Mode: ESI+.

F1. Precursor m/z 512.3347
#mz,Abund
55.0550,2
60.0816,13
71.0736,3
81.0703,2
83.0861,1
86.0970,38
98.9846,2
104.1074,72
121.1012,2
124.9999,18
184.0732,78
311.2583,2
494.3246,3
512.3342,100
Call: A weak lead: LPC 16:0;O, C24H50NO8P, [M+H]+. Retention 7.8 min.
Peak formulas, by exact mass: 60.0816: C3H10N+ | 86.0970: C5H12N+ | 104.1074: C5H14NO+ | 124.9999: C2H6O4P+ | 184.0732: C5H15NO4P+ | 512.3342: C24H51NO8P+ precursor

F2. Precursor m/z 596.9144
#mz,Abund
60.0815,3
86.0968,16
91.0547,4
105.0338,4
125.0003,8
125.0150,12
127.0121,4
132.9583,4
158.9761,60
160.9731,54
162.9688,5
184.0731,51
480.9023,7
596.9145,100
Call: Fragments with one fitting formula: 91.0547 C7H7+, 86.0968 C5H12N+, 60.0815 C3H10N+. No confident formula. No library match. Retention 9.0 min.

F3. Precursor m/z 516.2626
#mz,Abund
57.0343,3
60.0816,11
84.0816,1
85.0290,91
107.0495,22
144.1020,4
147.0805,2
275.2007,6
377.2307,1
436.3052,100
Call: Ion C25H42NO8S+, likely [M+H]+ of C25H41NO8S; structure open. Class: Fatty Acyls. Retention 7.2 min.
Possible structures for C25H41NO8S [M+H]+ (probability): C[N+](C)(C)CC(CC(=O)[O-])OC(=O)CCCCCCCCCCCc1cccc(OS(=O)(=O)O)c1 (in silico), p=12% | C[N+](C)(C)CC(CC(=O)[O-])OC(=O)CCCCCCCCCCCc1ccc(OS(=O)(=O)O)cc1 (in silico), p=9% | none of these, p=79%
Peak formulas, by exact mass: 60.0816: C3H10N+ | 85.0290: C4H5O2+ | 107.0495: C7H7O+ | 275.2007: C18H27O2+

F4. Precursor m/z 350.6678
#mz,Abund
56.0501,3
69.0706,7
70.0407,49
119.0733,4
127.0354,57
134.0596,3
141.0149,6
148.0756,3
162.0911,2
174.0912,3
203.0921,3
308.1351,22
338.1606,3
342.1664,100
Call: Fragments with one fitting formula: 70.0407 C2H4N3+, 69.0706 C5H9+. No confident formula. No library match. Retention 7.7 min.

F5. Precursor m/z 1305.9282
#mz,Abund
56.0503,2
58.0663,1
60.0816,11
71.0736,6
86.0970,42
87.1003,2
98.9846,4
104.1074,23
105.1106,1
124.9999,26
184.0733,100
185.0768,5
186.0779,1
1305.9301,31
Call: Fragments with one fitting formula: 104.1074 C5H14NO+, 86.0970 C5H12N+. No confident formula. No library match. Retention 10.3 min.

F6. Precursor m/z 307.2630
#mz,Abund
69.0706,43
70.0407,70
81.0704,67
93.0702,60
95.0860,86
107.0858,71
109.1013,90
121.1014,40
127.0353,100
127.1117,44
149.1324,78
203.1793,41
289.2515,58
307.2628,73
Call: Ion C20H35O2+, likely [M+H]+ of C20H34O2; structure open. Retention 6.9 min.
Peak formulas, by exact mass: 69.0706: C5H9+ | 81.0704: C6H9+ | 93.0702: C7H9+ | 95.0860: C7H11+ | 107.0858: C8H11+ | 109.1013: C8H13+ loss of C12H22O2 | 121.1014: C9H13+ loss of C11H22O2 | 127.1117: C8H15O+ loss of C12H20O | 149.1324: C11H17+ loss of C9H18O2 | 203.1793: C15H23+ loss of C5H12O2 | 307.2628: C20H35O2+ precursor

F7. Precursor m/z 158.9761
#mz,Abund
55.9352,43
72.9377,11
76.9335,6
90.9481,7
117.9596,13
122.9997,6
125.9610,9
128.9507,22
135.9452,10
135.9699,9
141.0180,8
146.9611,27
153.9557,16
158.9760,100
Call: Likely inorganic or metal-containing ion. Retention 9.1 min.

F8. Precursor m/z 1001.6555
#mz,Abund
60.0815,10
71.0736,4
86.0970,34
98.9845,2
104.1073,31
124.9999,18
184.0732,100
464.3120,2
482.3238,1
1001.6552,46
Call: Fragments with one fitting formula: 104.1073 C5H14NO+, 86.0970 C5H12N+. No confident formula. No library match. Retention 10.0 min.

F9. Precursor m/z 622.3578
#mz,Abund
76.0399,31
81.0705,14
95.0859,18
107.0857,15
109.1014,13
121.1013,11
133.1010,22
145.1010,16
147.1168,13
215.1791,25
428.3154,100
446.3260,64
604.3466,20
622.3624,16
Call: Tentative composition C33H52NO10+. Retention 7.5 min.
Peak formulas, by exact mass: 76.0399: C2H6NO2+ | 81.0705: C6H9+ | 95.0859: C7H11+ | 107.0857: C8H11+ | 109.1014: C8H13+ | 121.1013: C9H13+ | 133.1010: C10H13+ | 145.1010: C11H13+ | 147.1168: C11H15+ | 215.1791: C16H23+ | 622.3624: C33H52NO10+ precursor

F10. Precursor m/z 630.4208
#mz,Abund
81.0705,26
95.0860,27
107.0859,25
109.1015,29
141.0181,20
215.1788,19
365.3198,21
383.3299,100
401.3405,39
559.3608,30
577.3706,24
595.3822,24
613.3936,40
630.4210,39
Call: Ion C33H60NO10+, likely [M+NH4]+ of C33H56O10; structure open. Class: Steroids and steroid derivatives. Retention 7.4 min.
Peak formulas, by exact mass: 81.0705: C6H9+ | 95.0860: C7H11+ | 107.0859: C8H11+ | 109.1015: C8H13+ | 141.0181: C6H5O4+ | 630.4210: C33H60NO10+ precursor

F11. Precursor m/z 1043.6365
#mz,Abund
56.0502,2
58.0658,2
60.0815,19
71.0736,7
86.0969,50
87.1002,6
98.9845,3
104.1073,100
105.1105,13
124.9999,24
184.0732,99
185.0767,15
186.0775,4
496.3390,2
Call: Fragments with one fitting formula: 104.1073 C5H14NO+, 86.0969 C5H12N+. No confident formula. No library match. Retention 10.9 min.

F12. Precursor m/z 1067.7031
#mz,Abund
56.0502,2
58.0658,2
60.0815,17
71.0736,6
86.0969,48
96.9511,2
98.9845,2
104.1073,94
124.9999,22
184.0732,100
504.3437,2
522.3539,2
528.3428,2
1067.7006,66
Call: Fragments with one fitting formula: 104.1073 C5H14NO+, 86.0969 C5H12N+. No confident formula. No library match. Retention 11.3 min.

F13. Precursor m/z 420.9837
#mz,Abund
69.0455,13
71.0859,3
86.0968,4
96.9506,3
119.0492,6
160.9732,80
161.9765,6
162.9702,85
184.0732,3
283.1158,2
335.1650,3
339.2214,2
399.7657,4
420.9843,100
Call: Likely inorganic or metal-containing ion. Retention 7.5 min.

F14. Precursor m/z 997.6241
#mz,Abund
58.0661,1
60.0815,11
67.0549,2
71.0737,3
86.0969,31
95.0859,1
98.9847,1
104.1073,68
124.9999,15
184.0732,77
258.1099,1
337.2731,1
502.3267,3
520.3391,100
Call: Fragments with one fitting formula: 104.1073 C5H14NO+, 86.0969 C5H12N+. No confident formula. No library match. Retention 10.2 min.

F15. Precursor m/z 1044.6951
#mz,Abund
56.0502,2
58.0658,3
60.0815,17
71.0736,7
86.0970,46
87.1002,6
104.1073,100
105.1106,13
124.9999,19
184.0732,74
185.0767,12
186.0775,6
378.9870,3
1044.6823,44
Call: Fragments with one fitting formula: 104.1073 C5H14NO+, 86.0970 C5H12N+. No confident formula. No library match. Retention 10.9 min.

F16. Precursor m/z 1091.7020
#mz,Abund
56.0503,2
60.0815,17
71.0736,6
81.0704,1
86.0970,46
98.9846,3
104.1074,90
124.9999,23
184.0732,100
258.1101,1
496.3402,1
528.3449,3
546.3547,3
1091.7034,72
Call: A weak lead: LPC 20:3, C28H52NO7P, [2M+H]+. Another ion of the same compound would help confirm this. Retention 10.9 min.
Peak formulas, by exact mass: 60.0815: C3H10N+ | 86.0970: C5H12N+ | 104.1074: C5H14NO+ | 124.9999: C2H6O4P+ | 184.0732: C5H15NO4P+ | 1091.7034: C56H105N2O14P2+ precursor

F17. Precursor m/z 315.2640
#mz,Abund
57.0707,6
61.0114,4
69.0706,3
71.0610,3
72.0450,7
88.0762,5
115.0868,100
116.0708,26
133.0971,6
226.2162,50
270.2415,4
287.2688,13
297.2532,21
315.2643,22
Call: Ion C17H35N2O3+, likely [M+H]+ of C17H34N2O3; structure open. Retention 8.9 min.
Peak formulas, by exact mass: 57.0707: C4H9+ | 72.0450: C3H6NO+ | 88.0762: C4H10NO+ | 115.0868: C5H11N2O+ | 116.0708: C5H10NO2+ loss of C12H25NO | 133.0971: C5H13N2O2+ loss of C12H22O | 315.2643: C17H35N2O3+ precursor

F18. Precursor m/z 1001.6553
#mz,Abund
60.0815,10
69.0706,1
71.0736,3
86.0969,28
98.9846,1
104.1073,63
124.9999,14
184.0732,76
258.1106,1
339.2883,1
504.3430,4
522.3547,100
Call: Fragments with one fitting formula: 104.1073 C5H14NO+, 86.0969 C5H12N+. No confident formula. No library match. Retention 11.2 min.

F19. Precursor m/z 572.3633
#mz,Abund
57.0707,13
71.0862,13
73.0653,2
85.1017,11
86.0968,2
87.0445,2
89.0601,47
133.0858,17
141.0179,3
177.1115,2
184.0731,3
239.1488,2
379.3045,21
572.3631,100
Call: Tentative composition C26H54NO12+. Retention 9.2 min.
Peak formulas, by exact mass: 57.0707: C4H9+ | 71.0862: C5H11+ | 73.0653: C4H9O+ | 85.1017: C6H13+ | 89.0601: C4H9O2+ | 133.0858: C6H13O3+ | 141.0179: C6H5O4+ | 572.3631: C26H54NO12+ precursor

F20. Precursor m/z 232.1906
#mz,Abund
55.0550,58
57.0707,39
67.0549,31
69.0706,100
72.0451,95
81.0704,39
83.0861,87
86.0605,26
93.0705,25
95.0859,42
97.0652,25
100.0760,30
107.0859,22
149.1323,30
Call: Ion C12H26NO3+, likely [M+H]+ of C12H25NO3; structure open. Retention 6.8 min.
Peak formulas, by exact mass: 55.0550: C4H7+ loss of C8H19NO3 | 57.0707: C4H9+ loss of C8H17NO3 | 67.0549: C5H7+ loss of C7H19NO3 | 69.0706: C5H9+ loss of C7H17NO3 | 72.0451: C3H6NO+ loss of C9H20O2 | 81.0704: C6H9+ loss of C6H17NO3 | 83.0861: C6H11+ loss of C6H15NO3 | 86.0605: C4H8NO+ loss of C8H18O2 | 93.0705: C7H9+ loss of C5H17NO3 | 95.0859: C7H11+ loss of C5H15NO3 | 97.0652: C6H9O+ loss of C6H17NO2 | 100.0760: C5H10NO+ loss of C7H16O2 | 107.0859: C8H11+ loss of C4H15NO3 | 149.1323: C11H17+ loss of CH9NO3

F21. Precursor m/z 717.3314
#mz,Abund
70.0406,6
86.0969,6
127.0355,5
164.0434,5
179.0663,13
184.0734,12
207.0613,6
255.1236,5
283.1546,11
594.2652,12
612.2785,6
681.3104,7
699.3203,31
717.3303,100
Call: Fragments with one fitting formula: 86.0969 C5H12N+, 70.0406 C2H4N3+. No confident formula. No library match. Retention 6.9 min.

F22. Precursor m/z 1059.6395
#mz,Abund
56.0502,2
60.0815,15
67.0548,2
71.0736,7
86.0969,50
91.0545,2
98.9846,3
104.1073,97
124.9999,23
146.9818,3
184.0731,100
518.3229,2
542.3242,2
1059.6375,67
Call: Fragments with one fitting formula: 104.1073 C5H14NO+, 86.0969 C5H12N+. No confident formula. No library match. Retention 9.4 min.

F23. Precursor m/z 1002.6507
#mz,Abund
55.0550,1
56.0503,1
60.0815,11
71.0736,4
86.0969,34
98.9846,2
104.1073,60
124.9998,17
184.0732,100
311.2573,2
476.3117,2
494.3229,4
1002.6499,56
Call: Fragments with one fitting formula: 104.1073 C5H14NO+, 86.0969 C5H12N+. No confident formula. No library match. Retention 9.7 min.

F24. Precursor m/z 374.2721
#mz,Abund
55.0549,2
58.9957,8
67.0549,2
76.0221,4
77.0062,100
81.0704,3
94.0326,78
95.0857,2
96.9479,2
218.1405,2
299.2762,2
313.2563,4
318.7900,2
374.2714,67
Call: Tentative composition C20H40NO3S+. Retention 8.0 min.
Possible structures for C20H39NO3S [M+H]+ (probability): CCCCCCC(O)CC=CCCCCCCCC(=O)NCCSO (in silico), p=14% | none of these, p=86%
Peak formulas, by exact mass: 58.9957: C2H3S+ | 76.0221: C2H6NS+ | 77.0062: C2H5OS+ | 94.0326: C2H8NOS+ | 374.2714: C20H40NO3S+ precursor

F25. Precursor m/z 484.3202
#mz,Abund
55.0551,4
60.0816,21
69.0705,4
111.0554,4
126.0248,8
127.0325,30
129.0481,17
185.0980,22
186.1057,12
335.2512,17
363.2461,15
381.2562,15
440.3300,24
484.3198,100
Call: Fragments with one fitting formula: 111.0554 C5H7N2O+, 69.0705 C5H9+. No confident formula. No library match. Retention 8.5 min.

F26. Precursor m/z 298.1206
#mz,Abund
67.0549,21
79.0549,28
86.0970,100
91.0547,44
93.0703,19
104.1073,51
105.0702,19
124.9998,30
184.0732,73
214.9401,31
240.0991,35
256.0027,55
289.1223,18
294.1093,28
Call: Fragments with one fitting formula: 105.0702 C8H9+, 104.1073 C5H14NO+, 93.0703 C7H9+, 91.0547 C7H7+, 86.0970 C5H12N+, 79.0549 C6H7+, 67.0549 C5H7+. No confident formula. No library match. Retention 9.4 min.

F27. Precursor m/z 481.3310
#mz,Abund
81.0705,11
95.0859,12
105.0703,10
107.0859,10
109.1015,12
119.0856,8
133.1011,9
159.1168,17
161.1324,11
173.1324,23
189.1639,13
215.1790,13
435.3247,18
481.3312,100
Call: Fragments with one fitting formula: 119.0856 C9H11+, 109.1015 C8H13+, 107.0859 C8H11+, 105.0703 C8H9+, 95.0859 C7H11+, 81.0705 C6H9+. No confident formula. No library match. Retention 8.8 min.

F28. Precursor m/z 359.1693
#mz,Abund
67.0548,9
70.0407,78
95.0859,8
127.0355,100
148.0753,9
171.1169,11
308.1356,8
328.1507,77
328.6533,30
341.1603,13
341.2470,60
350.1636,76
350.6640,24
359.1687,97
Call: Precursor loses H2O to 341.1603. Fragments with one fitting formula: 171.1169 C13H15+, 95.0859 C7H11+, 70.0407 C2H4N3+, 67.0548 C5H7+. No confident formula. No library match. Retention 6.7 min.

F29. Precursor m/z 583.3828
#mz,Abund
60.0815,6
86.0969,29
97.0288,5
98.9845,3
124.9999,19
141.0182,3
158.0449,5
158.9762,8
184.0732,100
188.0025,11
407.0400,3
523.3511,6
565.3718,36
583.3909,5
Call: Fragments with one fitting formula: 97.0288 C5H5O2+, 86.0969 C5H12N+. No confident formula. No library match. Retention 8.4 min.

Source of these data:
Organism or sample type: Homo sapiens
Study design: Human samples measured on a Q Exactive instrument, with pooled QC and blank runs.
This injection: method: Q Exactive
Dataset: data grenoble-08-06-2020-blabla
Keywords: chu
